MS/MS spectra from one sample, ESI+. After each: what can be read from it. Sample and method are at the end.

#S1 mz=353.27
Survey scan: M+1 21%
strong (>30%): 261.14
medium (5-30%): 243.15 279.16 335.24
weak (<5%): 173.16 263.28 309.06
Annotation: Best ion formula, uncertain: C21H37O4+. This spectrum alone may not be enough to confirm it. RT = 4416 s CE 35.

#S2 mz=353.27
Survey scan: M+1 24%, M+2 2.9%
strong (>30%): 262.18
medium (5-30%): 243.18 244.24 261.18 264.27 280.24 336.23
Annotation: Best ion formula, uncertain: C21H37O4+. This spectrum alone may not be enough to confirm it. RT = 4403 s CE 35.

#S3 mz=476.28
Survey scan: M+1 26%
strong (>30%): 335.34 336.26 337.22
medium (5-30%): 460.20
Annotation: Best ion formula, uncertain: C23H43NO7P+. This spectrum alone may not be enough to confirm it. RT = 4435 s CE 35.

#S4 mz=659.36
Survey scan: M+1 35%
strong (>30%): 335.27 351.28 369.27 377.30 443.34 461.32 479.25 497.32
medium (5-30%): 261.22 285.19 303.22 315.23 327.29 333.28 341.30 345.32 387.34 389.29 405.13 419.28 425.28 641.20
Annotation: Best ion formula, uncertain: C33H55O13+. This spectrum alone may not be enough to confirm it. Confidence 0.76. RT = 4402 s CE 35.

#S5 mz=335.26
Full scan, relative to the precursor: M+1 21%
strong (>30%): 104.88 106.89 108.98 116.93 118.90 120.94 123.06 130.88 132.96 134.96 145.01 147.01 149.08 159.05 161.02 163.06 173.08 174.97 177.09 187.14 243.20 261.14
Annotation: Best ion formula, uncertain: C21H35O3+. This spectrum alone may not be enough to confirm it. RT = 4431 s CE 35.

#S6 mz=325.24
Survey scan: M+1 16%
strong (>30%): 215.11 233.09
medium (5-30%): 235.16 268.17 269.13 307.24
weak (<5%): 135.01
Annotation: Best ion formula, uncertain: C19H33O4+. This spectrum alone may not be enough to confirm it. RT = 4440 s CE 35.

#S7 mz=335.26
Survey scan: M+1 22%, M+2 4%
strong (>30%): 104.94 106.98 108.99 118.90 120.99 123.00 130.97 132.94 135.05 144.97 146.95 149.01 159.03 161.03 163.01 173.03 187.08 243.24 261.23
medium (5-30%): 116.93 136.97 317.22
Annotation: Best ion formula, uncertain: C21H35O3+. This spectrum alone may not be enough to confirm it. RT = 4439 s CE 35.

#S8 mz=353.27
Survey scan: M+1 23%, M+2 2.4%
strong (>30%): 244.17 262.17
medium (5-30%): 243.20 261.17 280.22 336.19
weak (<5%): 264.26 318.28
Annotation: Best ion formula, uncertain: C21H37O4+. This spectrum alone may not be enough to confirm it. RT = 4406 s CE 35.

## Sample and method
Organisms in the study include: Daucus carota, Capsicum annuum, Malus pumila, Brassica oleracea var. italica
MS platform: LTQ-FT (Thermo Fisher Scientific)
Sample: tissue: shoot; organism: Spinacia oleracea; isolate: KDRI2022_SE62_KP013
Title: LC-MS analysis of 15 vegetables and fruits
